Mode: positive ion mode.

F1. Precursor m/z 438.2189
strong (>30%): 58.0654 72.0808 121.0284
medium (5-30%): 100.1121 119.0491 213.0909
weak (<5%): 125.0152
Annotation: [M+H]+ of C27H32ClNO2, probably Triparanol, CCN(CC)CCOc1ccc(C(O)(Cc2ccc(Cl)cc2)c2ccc(C)cc2)cc1.
Chance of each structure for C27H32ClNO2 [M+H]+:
  82% Triparanol, CCN(CC)CCOc1ccc(C(O)(Cc2ccc(Cl)cc2)c2ccc(C)cc2)cc1
  18% not listed
Peak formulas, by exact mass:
  213.0909 = C14H13O2+
  125.0152 = C7H6Cl+ chlorobenzyl
  121.0284 = C7H5O2+
  119.0491 = C8H7O+
  100.1121 = C6H14N+ (*CCN(CC)CC)
  72.0808 = C4H10N+ (*N(CC)CC)
  58.0654 = C3H8N+

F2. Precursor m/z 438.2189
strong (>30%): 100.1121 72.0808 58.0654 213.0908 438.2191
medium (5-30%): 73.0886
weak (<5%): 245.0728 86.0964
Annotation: [M+H]+ of C27H32ClNO2, probably Triparanol, CCN(CC)CCOc1ccc(C(O)(Cc2ccc(Cl)cc2)c2ccc(C)cc2)cc1. Likely class: Stilbenes.
Chance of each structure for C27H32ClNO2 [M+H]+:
  82% Triparanol, CCN(CC)CCOc1ccc(C(O)(Cc2ccc(Cl)cc2)c2ccc(C)cc2)cc1
  18% not listed
Peak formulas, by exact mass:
  438.2191 = precursor
  213.0908 = C14H13O2+
  100.1121 = C6H14N+ (*CCN(CC)CC)
  72.0808 = C4H10N+ (*N(CC)CC)
  58.0654 = C3H8N+

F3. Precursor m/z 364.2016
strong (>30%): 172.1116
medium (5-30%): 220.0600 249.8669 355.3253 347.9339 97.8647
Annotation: Tentatively Bucindolol, CC(C)(Cc1c[nH]c2ccccc12)NCC(O)COc1ccccc1C#N (C22H25N3O2, [M+H]+).
Chance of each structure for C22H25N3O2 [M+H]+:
  62% Bucindolol, CC(C)(Cc1c[nH]c2ccccc12)NCC(O)COc1ccccc1C#N
  38% not listed
Peak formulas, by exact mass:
  172.1116 = C12H14N+

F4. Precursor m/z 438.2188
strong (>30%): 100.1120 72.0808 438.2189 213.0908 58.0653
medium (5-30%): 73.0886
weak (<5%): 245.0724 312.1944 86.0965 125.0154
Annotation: [M+H]+ of C27H32ClNO2, probably Triparanol, CCN(CC)CCOc1ccc(C(O)(Cc2ccc(Cl)cc2)c2ccc(C)cc2)cc1. Likely class: Stilbenes.
Chance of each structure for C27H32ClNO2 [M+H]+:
  82% Triparanol, CCN(CC)CCOc1ccc(C(O)(Cc2ccc(Cl)cc2)c2ccc(C)cc2)cc1
  18% not listed
Peak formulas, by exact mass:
  438.2189 = precursor
  245.0724 = C15H14ClO+ (*C(O)(Cc1ccc(Cl)cc1)c1ccc(C)cc1)
  213.0908 = C14H13O2+
  100.1120 = C6H14N+ (*CCN(CC)CC)
  72.0808 = C4H10N+ (*N(CC)CC)
  58.0653 = C3H8N+

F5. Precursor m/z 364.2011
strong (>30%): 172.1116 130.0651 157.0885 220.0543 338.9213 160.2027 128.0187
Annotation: Tentatively Bucindolol, CC(C)(Cc1c[nH]c2ccccc12)NCC(O)COc1ccccc1C#N (C22H25N3O2, [M+H]+).
Chance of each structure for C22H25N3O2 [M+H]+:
  62% Bucindolol, CC(C)(Cc1c[nH]c2ccccc12)NCC(O)COc1ccccc1C#N
  4% CC(C)(Cc1c[nH]c2ccccc12)NC(O)CCOc1ccccc1C#N
  34% not listed
Peak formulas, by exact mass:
  172.1116 = C12H14N+
  157.0885 = C11H11N+•
  130.0651 = C9H8N+

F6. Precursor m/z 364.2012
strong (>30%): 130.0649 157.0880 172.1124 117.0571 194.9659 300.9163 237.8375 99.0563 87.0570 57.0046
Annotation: Tentatively Bucindolol, CC(C)(Cc1c[nH]c2ccccc12)NCC(O)COc1ccccc1C#N (C22H25N3O2, [M+H]+).
Chance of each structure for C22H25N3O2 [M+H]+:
  62% Bucindolol, CC(C)(Cc1c[nH]c2ccccc12)NCC(O)COc1ccccc1C#N
  4% CC(C)(Cc1c[nH]c2ccccc12)NC(O)CCOc1ccccc1C#N
  34% not listed
Peak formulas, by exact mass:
  172.1124 = C12H14N+
  157.0880 = C11H11N+•
  130.0649 = C9H8N+
  117.0571 = C8H7N+•

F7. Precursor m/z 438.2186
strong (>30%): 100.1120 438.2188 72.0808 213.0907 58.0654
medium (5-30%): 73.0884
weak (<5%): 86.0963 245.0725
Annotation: [M+H]+ of C27H32ClNO2, probably Triparanol, CCN(CC)CCOc1ccc(C(O)(Cc2ccc(Cl)cc2)c2ccc(C)cc2)cc1.
Chance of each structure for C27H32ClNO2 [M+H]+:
  82% Triparanol, CCN(CC)CCOc1ccc(C(O)(Cc2ccc(Cl)cc2)c2ccc(C)cc2)cc1
  18% not listed
Peak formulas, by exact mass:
  438.2188 = precursor
  213.0907 = C14H13O2+
  100.1120 = C6H14N+ (*CCN(CC)CC)
  86.0963 = C5H12N+ (*CN(CC)CC)
  72.0808 = C4H10N+ (*N(CC)CC)
  58.0654 = C3H8N+

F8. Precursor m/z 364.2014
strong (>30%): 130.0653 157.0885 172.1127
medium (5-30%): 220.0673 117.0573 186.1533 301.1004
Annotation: [M+H]+ of C22H25N3O2, probably Bucindolol, CC(C)(Cc1c[nH]c2ccccc12)NCC(O)COc1ccccc1C#N. Likely class: Indoles and derivatives.
Chance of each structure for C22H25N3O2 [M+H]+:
  89% Bucindolol, CC(C)(Cc1c[nH]c2ccccc12)NCC(O)COc1ccccc1C#N
  11% not listed
Peak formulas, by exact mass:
  172.1127 = C12H14N+ (*C(C)(C)Cc1c[nH]c2ccccc12)
  157.0885 = C11H11N+•
  130.0653 = C9H8N+ indolylmethyl (quinolinium)
  117.0573 = C8H7N+•

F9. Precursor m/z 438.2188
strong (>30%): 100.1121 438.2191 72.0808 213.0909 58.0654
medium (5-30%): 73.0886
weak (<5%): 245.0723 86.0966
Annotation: [M+H]+ of C27H32ClNO2, probably Triparanol, CCN(CC)CCOc1ccc(C(O)(Cc2ccc(Cl)cc2)c2ccc(C)cc2)cc1. Likely class: Stilbenes.
Chance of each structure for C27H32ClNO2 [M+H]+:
  82% Triparanol, CCN(CC)CCOc1ccc(C(O)(Cc2ccc(Cl)cc2)c2ccc(C)cc2)cc1
  18% not listed
Peak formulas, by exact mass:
  438.2191 = precursor
  213.0909 = C14H13O2+
  100.1121 = C6H14N+ (*CCN(CC)CC)
  72.0808 = C4H10N+ (*N(CC)CC)
  58.0654 = C3H8N+

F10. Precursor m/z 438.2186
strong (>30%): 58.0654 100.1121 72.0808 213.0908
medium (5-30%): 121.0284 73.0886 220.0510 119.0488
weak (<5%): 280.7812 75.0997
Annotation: [M+H]+ of C27H32ClNO2, probably Triparanol, CCN(CC)CCOc1ccc(C(O)(Cc2ccc(Cl)cc2)c2ccc(C)cc2)cc1.
Chance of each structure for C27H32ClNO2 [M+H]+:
  82% Triparanol, CCN(CC)CCOc1ccc(C(O)(Cc2ccc(Cl)cc2)c2ccc(C)cc2)cc1
  18% not listed
Peak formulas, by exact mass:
  213.0908 = C14H13O2+
  121.0284 = C7H5O2+
  119.0488 = C8H7O+
  100.1121 = C6H14N+ (*CCN(CC)CC)
  72.0808 = C4H10N+ (*N(CC)CC)
  58.0654 = C3H8N+

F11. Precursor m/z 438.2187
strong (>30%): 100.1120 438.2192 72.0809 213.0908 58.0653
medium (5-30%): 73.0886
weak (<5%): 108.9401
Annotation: [M+H]+ of C27H32ClNO2, probably Triparanol, CCN(CC)CCOc1ccc(C(O)(Cc2ccc(Cl)cc2)c2ccc(C)cc2)cc1. Likely class: Stilbenes.
Chance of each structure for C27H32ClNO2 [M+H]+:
  82% Triparanol, CCN(CC)CCOc1ccc(C(O)(Cc2ccc(Cl)cc2)c2ccc(C)cc2)cc1
  18% not listed
Peak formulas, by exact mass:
  438.2192 = precursor
  213.0908 = C14H13O2+
  100.1120 = C6H14N+ (*CCN(CC)CC)
  72.0809 = C4H10N+ (*N(CC)CC)
  58.0653 = C3H8N+

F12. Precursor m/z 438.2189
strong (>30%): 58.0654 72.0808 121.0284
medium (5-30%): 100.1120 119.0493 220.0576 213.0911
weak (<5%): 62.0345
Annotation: [M+H]+ of C27H32ClNO2, probably Triparanol, CCN(CC)CCOc1ccc(C(O)(Cc2ccc(Cl)cc2)c2ccc(C)cc2)cc1.
Chance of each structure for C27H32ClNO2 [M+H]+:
  82% Triparanol, CCN(CC)CCOc1ccc(C(O)(Cc2ccc(Cl)cc2)c2ccc(C)cc2)cc1
  18% not listed
Peak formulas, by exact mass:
  213.0911 = C14H13O2+
  121.0284 = C7H5O2+
  119.0493 = C8H7O+
  100.1120 = C6H14N+ (*CCN(CC)CC)
  72.0808 = C4H10N+ (*N(CC)CC)
  58.0654 = C3H8N+

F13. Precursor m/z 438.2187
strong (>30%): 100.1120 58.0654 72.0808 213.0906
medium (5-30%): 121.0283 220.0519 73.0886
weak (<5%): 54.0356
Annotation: [M+H]+ of C27H32ClNO2, probably Triparanol, CCN(CC)CCOc1ccc(C(O)(Cc2ccc(Cl)cc2)c2ccc(C)cc2)cc1.
Chance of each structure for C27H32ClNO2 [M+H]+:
  82% Triparanol, CCN(CC)CCOc1ccc(C(O)(Cc2ccc(Cl)cc2)c2ccc(C)cc2)cc1
  18% not listed
Peak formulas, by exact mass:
  220.0519 = C12H11ClNO+
  213.0906 = C14H13O2+
  121.0283 = C7H5O2+
  100.1120 = C6H14N+ (*CCN(CC)CC)
  72.0808 = C4H10N+ (*N(CC)CC)
  58.0654 = C3H8N+

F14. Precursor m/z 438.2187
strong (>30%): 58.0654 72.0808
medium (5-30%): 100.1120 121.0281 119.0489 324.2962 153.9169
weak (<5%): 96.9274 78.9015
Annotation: [M+H]+ of C27H32ClNO2, probably Triparanol, CCN(CC)CCOc1ccc(C(O)(Cc2ccc(Cl)cc2)c2ccc(C)cc2)cc1.
Chance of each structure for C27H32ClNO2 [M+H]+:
  81% Triparanol, CCN(CC)CCOc1ccc(C(O)(Cc2ccc(Cl)cc2)c2ccc(C)cc2)cc1
  19% not listed
Peak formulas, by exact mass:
  121.0281 = C7H5O2+
  119.0489 = C8H7O+
  100.1120 = C6H14N+ (*CCN(CC)CC)
  72.0808 = C4H10N+ (*N(CC)CC)
  58.0654 = C3H8N+

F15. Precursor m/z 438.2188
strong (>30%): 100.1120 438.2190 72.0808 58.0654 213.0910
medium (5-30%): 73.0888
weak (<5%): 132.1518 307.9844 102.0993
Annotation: [M+H]+ of C27H32ClNO2, probably Triparanol, CCN(CC)CCOc1ccc(C(O)(Cc2ccc(Cl)cc2)c2ccc(C)cc2)cc1.
Chance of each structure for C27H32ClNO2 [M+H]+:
  82% Triparanol, CCN(CC)CCOc1ccc(C(O)(Cc2ccc(Cl)cc2)c2ccc(C)cc2)cc1
  18% not listed
Peak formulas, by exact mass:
  438.2190 = precursor
  213.0910 = C14H13O2+
  100.1120 = C6H14N+ (*CCN(CC)CC)
  72.0808 = C4H10N+ (*N(CC)CC)
  58.0654 = C3H8N+
